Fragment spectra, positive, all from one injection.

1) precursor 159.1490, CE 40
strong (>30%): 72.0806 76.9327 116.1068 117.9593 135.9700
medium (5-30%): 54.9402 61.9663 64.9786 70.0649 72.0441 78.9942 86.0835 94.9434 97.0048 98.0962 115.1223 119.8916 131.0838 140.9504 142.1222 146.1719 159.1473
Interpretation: Ion formula C8H19N2O+; adduct and structure open. Another ion of the same compound would help confirm this. The spectrum may be mixed. Elutes at 19.1 min.

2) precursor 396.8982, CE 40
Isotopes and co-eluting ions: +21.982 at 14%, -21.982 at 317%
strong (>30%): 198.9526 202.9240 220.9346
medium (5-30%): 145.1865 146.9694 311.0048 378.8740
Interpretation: Likely inorganic or metal-containing ion. Elutes at 19.1 min.

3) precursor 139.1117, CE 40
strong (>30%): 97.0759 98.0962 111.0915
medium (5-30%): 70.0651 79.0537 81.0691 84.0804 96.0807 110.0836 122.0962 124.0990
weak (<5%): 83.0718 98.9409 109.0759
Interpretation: By mass alone: 111.0915 C6H11N2+, 98.0962 C6H12N+, 97.0759 C5H9N2+, 96.0807 C6H10N+, 70.0651 C4H8N+. Commonly read as 70.0651 (proline immonium), though other structures fit. Formula: undetermined. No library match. The spectrum may be mixed. Elutes at 19.1 min.

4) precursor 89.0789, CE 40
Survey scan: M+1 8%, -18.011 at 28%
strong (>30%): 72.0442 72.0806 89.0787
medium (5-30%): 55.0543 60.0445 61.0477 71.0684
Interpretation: Neutral losses: H2O to 71.0684, C2H4 to 61.0477. Formula: undetermined. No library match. Elutes at 19.2 min.

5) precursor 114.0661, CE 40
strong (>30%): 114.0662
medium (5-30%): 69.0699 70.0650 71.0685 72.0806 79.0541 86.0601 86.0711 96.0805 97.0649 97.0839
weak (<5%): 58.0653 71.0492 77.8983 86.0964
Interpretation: Neutral losses: CO to 86.0711. Ion C4H8N3O+, likely [M+H]+ of C4H7N3O; structure open. The spectrum may be mixed. Elutes at 19.2 min.

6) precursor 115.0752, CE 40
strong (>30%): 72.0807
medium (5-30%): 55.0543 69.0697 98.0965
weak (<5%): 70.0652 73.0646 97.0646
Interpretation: Main product ions: 69.0697 C5H9+, 55.0543 C4H7+. Ion C6H11O2+, likely [M+H]+ of C6H10O2; structure open. Much of the strong signal is not assigned to this ion. The spectrum may be mixed. Elutes at 19.2 min.

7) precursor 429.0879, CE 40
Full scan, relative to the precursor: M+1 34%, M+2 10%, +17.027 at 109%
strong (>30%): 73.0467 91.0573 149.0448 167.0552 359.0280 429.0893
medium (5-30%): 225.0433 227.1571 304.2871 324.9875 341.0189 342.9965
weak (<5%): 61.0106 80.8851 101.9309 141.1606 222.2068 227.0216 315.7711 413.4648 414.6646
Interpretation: Likely siloxane background ion. Elutes at 19.2 min.

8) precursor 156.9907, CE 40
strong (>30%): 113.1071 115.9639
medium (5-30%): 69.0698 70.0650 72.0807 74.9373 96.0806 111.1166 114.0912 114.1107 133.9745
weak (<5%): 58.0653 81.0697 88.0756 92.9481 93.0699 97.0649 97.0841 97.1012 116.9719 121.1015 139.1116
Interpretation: Likely inorganic or metal-containing ion. This scan alone may not settle the call. The spectrum may be mixed. Elutes at 19.2 min.

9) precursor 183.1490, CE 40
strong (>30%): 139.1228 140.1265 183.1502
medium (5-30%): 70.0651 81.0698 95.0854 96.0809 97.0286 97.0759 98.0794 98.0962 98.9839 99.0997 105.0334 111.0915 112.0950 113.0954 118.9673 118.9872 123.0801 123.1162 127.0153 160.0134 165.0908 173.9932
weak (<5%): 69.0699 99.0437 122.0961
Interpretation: By mass alone: 139.1228 C8H15N2+, 111.0915 C6H11N2+, 98.0962 C6H12N+, 97.0759 C5H9N2+, 95.0854 C7H11+. Formula: undetermined. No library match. The spectrum may be mixed. Elutes at 19.2 min.

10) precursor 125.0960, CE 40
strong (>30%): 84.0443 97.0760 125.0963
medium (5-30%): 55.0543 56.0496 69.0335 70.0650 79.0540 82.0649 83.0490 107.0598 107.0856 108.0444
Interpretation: By mass alone: 107.0856 C8H11+, 97.0760 C5H9N2+, 79.0540 C6H7+, 70.0650 C4H8N+, 69.0335 C4H5O+. Commonly read as 70.0650 (proline immonium), though other structures fit. Formula: undetermined. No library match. The spectrum may be mixed. Elutes at 19.2 min.

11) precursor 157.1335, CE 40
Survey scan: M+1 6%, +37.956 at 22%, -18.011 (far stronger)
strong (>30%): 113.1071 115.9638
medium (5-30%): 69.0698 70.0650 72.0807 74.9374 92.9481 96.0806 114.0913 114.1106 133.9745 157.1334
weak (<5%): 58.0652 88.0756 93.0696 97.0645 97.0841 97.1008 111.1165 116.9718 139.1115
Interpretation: Ion C8H17N2O+, likely [M+H]+ of C8H16N2O; structure open. Elutes at 19.2 min.

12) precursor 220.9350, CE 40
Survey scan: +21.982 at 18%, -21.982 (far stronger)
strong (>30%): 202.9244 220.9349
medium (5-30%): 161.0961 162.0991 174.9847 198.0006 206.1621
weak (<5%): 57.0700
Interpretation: Likely inorganic or metal-containing ion. Elutes at 19.2 min.

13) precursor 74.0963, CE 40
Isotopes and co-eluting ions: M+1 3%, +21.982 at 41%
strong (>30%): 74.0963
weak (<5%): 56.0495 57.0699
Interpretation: Neutral losses: NH3 to 57.0699. Ion formula probably C4H12N+. Possibly formed in the source. Elutes at 19.3 min.

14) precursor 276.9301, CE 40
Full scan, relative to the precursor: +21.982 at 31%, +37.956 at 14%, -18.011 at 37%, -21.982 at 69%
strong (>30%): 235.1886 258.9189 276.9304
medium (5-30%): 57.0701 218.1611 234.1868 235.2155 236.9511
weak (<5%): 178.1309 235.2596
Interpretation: Likely inorganic or metal-containing ion. This scan alone may not settle the call. Elutes at 19.3 min.

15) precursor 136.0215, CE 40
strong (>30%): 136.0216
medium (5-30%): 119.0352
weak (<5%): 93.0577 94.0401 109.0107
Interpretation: Neutral losses: HCN to 109.0107. Ion formula probably C7H6NS+. The spectrum may be mixed. Elutes at 19.3 min.

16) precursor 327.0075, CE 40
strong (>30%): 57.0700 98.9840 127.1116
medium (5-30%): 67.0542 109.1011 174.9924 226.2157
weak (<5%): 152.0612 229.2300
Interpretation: Ion formula probably C9H19Cl3O4P+. The spectrum may be mixed. Elutes at 19.3 min.

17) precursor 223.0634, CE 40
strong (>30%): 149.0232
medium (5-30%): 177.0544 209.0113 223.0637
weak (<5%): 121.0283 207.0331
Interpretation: Likely calcium adduct ion: CaC10H15O3+. The spectrum may be mixed. Elutes at 19.3 min.

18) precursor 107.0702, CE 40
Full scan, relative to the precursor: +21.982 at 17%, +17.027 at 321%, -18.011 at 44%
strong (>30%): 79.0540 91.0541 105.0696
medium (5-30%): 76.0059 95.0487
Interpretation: Ion formula C4H11O3+; adduct and structure open. This scan alone may not settle the call. Much of the strong signal is not assigned to this ion. Elutes at 19.3 min.

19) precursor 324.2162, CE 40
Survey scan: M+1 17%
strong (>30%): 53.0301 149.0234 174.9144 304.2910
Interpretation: Ion formula probably C18H30NO4+. Much of the strong signal is not assigned to this ion. Elutes at 19.3 min.

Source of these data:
MS platform: Thermo Q Exactive HF-X Orbitrap
Run details: run type: pooled QC; method: data-dependent MS/MS, positive mode; chromatography: HILIC; SeQuant ZIC- pHILIC (150 x 2.1mm,5um); material: Brain
Dataset: Balancing brain metabolic states during sickness and recovery sleep
Accession: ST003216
